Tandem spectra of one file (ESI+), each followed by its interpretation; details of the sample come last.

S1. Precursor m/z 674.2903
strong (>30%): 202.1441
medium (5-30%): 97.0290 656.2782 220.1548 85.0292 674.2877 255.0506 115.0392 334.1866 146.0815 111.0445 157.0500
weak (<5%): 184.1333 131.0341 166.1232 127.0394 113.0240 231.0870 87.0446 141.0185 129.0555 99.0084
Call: Formula candidates: C27H48NO18+ (score 0.75, explains 100%); C37H44N3O7S+ (score 0.18, explains 100%). Top candidate: [M+H]+ of C27H47NO18. If C27H48NO18+: main product ions: 656.2782 C27H46NO17+, 334.1866 C15H28NO7+, 255.0506 C11H11O7+, 220.1548 C10H22NO4+, 202.1441 C10H20NO3+, 184.1333 C10H18NO2+, 157.0500 C7H9O4+, 146.0815 C6H12NO3+, 131.0341 C5H7O4+, 115.0392 C5H7O3+, 111.0445 C6H7O2+, 97.0290 C5H5O2+, 85.0292 C4H5O2+. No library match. Retention time: 115 s.

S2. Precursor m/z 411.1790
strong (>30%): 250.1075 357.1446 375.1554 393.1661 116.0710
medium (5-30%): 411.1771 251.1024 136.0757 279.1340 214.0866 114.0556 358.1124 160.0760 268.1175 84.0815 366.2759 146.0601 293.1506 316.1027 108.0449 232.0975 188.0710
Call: Tentative composition C19H27N2O8+. Retention time: 116 s.
Candidates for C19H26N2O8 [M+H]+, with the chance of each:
- O=C(O)C1CCCN1C(=O)C(Cc1ccc(O)cc1)NCC1(O)OCC(O)C1O (in silico), p=15%
- not listed, p=85%
Peaks:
- 411.1771 = precursor
- 393.1661 = C19H25N2O7+ loss of H2O
- 375.1554 = C19H23N2O6+ loss of 2 H2O
- 357.1446 = C19H21N2O5+ loss of 3 H2O
- 316.1027 = C13H18NO8+ loss of C6H9N
- 293.1506 = C15H21N2O4+ loss of C4H6O4
- 279.1340 = C14H19N2O4+ loss of C5H8O4
- 268.1175 = C13H18NO5+ loss of C6H9NO3
- 251.1024 = C12H15N2O4+ loss of C7H12O4
- 250.1075 = C13H16NO4+ loss of C6H11NO4
- 232.0975 = C13H14NO3+ loss of C6H13NO5
- 214.0866 = C13H12NO2+ loss of C6H15NO6
- 188.0710 = C11H10NO2+
- 160.0760 = C10H10NO+
- 146.0601 = C9H8NO+
- 136.0757 = C8H10NO+
- 116.0710 = C5H10NO2+
- 114.0556 = C5H8NO2+
- 108.0449 = C6H6NO+
- 84.0815 = C5H10N+

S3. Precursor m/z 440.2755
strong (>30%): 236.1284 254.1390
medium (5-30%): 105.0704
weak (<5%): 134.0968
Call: Tentative composition C22H38N3O6+. This ion alone may not settle the call. Retention time: 116 s.
Peaks:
- 254.1390 = C13H20NO4+ loss of C9H18N2O2
- 236.1284 = C13H18NO3+
- 105.0704 = C8H9+

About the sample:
Source: Mus musculus
Mass spectrometer: Q Exactive
Study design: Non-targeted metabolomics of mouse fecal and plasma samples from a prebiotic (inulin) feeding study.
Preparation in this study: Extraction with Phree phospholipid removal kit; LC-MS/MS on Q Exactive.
Treatment: inulin prebiotic
Extract: Phree phospholipid removal kit
Material: feces
Study: Plasma and Fecal Samples
